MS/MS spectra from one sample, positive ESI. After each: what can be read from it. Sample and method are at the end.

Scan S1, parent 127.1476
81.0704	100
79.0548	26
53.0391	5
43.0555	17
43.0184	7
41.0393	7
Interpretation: Ion formula probably C9H19+. This spectrum alone may not be enough to confirm it. Some main peaks are unassigned, so the spectrum may be mixed. RT 16.7 min.

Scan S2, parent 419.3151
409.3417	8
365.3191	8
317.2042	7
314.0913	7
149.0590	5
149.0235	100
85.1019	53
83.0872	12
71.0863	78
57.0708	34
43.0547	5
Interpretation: Candidate ion formulas, none certain: C26H43O4+, score 0.81. The first would be C26H42O4 as [M+H]+. Under C26H43O4+: peaks explained: 149.0590 C9H9O2+, 149.0235 C8H5O3+, 85.1019 C6H13+, 71.0863 C5H11+, 57.0708 C4H9+, 43.0547 C3H7+. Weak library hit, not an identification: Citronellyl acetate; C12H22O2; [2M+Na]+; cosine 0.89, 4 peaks. RT 16.7 min.

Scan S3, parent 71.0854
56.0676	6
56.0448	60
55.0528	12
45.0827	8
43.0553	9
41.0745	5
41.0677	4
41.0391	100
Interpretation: Ion formula probably C5H11+. RT 16.7 min.
Assigned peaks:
m/z 43.0553 C3H7+
m/z 41.0391 C3H5+

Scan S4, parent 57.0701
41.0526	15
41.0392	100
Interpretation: Composition C4H9+; not identified further. May be an in-source fragment. RT 16.7 min.
Assigned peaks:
m/z 41.0392 C3H5+

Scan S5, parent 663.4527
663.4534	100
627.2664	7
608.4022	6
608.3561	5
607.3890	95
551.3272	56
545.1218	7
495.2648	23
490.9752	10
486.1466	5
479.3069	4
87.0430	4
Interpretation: Likely Tris(2,4-di-tert-butylphenyl)phosphate, CC(C)(C)c1ccc(OP(=O)(Oc2ccc(C(C)(C)C)cc2C(C)(C)C)Oc2ccc(C(C)(C)C)cc2C(C)(C)C)c(C(C)(C)C)c1 (C42H63O4P, [M+H]+). RT 16.8 min.
Chance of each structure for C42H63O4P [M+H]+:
74% Tris(2,4-di-tert-butylphenyl)phosphate, CC(C)(C)c1ccc(OP(=O)(Oc2ccc(C(C)(C)C)cc2C(C)(C)C)Oc2ccc(C(C)(C)C)cc2C(C)(C)C)c(C(C)(C)C)c1
26% none of these
Assigned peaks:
m/z 663.4534 C42H64O4P+ precursor
m/z 607.3890 C38H56O4P+
m/z 551.3272 C34H48O4P+
m/z 495.2648 C30H40O4P+

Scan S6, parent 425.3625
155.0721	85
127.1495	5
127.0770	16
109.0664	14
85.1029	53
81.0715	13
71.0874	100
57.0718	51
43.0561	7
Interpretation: Ion formula probably C26H49O4+. This spectrum alone may not be enough to confirm it. Some main peaks are unassigned, so the spectrum may be mixed. RT 16.8 min.

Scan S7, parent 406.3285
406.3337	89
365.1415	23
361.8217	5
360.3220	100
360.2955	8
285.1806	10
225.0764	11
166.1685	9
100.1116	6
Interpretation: Neutral losses: CH2O2 to 360.3220. By mass alone: 100.1116 C6H14N+. No formula scored well. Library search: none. RT 17.0 min.

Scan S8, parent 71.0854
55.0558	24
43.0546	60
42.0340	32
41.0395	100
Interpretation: Composition C5H11+; not identified further. May be an in-source fragment. RT 17.3 min.
Assigned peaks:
m/z 43.0546 C3H7+
m/z 41.0395 C3H5+

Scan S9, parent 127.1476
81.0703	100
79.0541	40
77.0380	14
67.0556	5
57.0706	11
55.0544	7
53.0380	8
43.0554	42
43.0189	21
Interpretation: Composition C9H19+; not identified further. Some main peaks are unassigned, so the spectrum may be mixed. RT 17.3 min.

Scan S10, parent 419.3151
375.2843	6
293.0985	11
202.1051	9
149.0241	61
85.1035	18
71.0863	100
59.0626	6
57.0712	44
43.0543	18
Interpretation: Ion formula probably C26H43O4+. This spectrum alone may not be enough to confirm it. RT 17.4 min.
Assigned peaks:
m/z 149.0241 C8H5O3+
m/z 71.0863 C5H11+
m/z 43.0543 C3H7+

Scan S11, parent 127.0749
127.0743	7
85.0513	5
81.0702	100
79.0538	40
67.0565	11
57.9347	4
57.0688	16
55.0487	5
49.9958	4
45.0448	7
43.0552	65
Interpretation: Likely formula C7H10O2 ([M+H]+, ion C7H11O2+). RT 17.6 min.
Assigned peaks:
m/z 127.0743 C7H11O2+ precursor
m/z 81.0702 C6H9+
m/z 79.0538 C6H7+
m/z 43.0552 C3H7+

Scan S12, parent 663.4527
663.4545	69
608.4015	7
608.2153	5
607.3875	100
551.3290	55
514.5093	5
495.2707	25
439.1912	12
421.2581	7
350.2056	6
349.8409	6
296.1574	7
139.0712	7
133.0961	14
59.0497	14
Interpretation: Likely Tris(2,4-di-tert-butylphenyl)phosphate, CC(C)(C)c1ccc(OP(=O)(Oc2ccc(C(C)(C)C)cc2C(C)(C)C)Oc2ccc(C(C)(C)C)cc2C(C)(C)C)c(C(C)(C)C)c1 (C42H63O4P, [M+H]+). RT 17.7 min.
Chance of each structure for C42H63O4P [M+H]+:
73% Tris(2,4-di-tert-butylphenyl)phosphate, CC(C)(C)c1ccc(OP(=O)(Oc2ccc(C(C)(C)C)cc2C(C)(C)C)Oc2ccc(C(C)(C)C)cc2C(C)(C)C)c(C(C)(C)C)c1
27% none of these
Assigned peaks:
m/z 663.4545 C42H64O4P+ precursor
m/z 607.3875 C38H56O4P+
m/z 551.3290 C34H48O4P+
m/z 59.0497 C3H7O+

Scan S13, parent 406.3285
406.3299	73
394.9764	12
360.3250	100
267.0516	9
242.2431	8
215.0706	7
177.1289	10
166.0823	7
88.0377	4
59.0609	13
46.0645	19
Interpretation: Neutral losses: CH2O2 to 360.3250. By mass alone: 59.0609 C2H7N2+, 46.0645 C2H8N+. Candidate ion formulas, none certain: C25H44NO3+, score 0.50. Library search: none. RT 17.7 min.

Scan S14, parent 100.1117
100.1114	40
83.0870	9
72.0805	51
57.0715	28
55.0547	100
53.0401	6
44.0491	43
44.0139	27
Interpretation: Likely formula C6H13N ([M+H]+, ion C6H14N+). RT 17.7 min.
Assigned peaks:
m/z 100.1114 C6H14N+ precursor
m/z 72.0805 C4H10N+
m/z 55.0547 C4H7+
m/z 44.0491 C2H6N+

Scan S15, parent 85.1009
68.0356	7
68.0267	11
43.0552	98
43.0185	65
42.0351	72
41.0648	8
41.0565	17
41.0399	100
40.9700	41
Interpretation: Composition C6H13+; not identified further. This scan alone may not settle the call. Some main peaks are unassigned, so the spectrum may be mixed. RT 17.9 min.

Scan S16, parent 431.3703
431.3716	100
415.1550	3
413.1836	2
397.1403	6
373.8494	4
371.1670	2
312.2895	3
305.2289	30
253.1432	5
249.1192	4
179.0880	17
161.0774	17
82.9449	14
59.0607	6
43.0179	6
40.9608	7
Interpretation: By mass alone: 59.0607 C2H7N2+, 43.0179 C2H3O+. No formula scored well. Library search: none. RT 17.9 min.

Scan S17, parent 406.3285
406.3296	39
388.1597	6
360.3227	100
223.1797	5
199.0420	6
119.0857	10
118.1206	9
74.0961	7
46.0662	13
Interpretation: Neutral losses: CH2O2 to 360.3227. By mass alone: 119.0857 C9H11+, 74.0961 C4H12N+, 46.0662 C2H8N+. Candidate ion formulas, none certain: C20H44N3O5+, score 0.10. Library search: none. RT 18.3 min.

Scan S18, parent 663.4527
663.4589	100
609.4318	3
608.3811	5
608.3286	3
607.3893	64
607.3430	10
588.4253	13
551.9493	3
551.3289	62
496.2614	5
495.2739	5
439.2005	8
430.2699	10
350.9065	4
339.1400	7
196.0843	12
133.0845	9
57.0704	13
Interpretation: Tentatively Tris(2,4-di-tert-butylphenyl)phosphate, CC(C)(C)c1ccc(OP(=O)(Oc2ccc(C(C)(C)C)cc2C(C)(C)C)Oc2ccc(C(C)(C)C)cc2C(C)(C)C)c(C(C)(C)C)c1 or a related isomer (C42H63O4P, [M+H]+). RT 18.4 min.
Chance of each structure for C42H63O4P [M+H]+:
43% Tris(2,4-di-tert-butylphenyl)phosphate, CC(C)(C)c1ccc(OP(=O)(Oc2ccc(C(C)(C)C)cc2C(C)(C)C)Oc2ccc(C(C)(C)C)cc2C(C)(C)C)c(C(C)(C)C)c1
3% CC(C)(C)c1cc(OP(=O)(Oc2ccc(C(C)(C)C)cc2C(C)(C)C)Oc2ccc(C(C)(C)C)cc2C(C)(C)C)cc(C(C)(C)C)c1
54% none of these
Assigned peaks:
m/z 663.4589 C42H64O4P+ precursor
m/z 607.3893 C38H56O4P+
m/z 551.3289 C34H48O4P+
m/z 439.2005 C26H32O4P+
m/z 57.0704 C4H9+

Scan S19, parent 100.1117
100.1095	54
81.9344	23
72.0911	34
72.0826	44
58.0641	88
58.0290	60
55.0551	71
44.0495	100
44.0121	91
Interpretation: Neutral losses: C3H6 to 58.0641, C2H7N to 55.0551, C4H8 to 44.0495. By mass alone: 58.0641 C3H8N+, 55.0551 C4H7+, 44.0495 C2H6N+. No formula scored well. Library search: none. RT 18.4 min.

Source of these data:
Organism or sample type: Homo sapiens
Mass spectrometer: 6545 Q-TOF LC/MS
Sample: blank injection
Study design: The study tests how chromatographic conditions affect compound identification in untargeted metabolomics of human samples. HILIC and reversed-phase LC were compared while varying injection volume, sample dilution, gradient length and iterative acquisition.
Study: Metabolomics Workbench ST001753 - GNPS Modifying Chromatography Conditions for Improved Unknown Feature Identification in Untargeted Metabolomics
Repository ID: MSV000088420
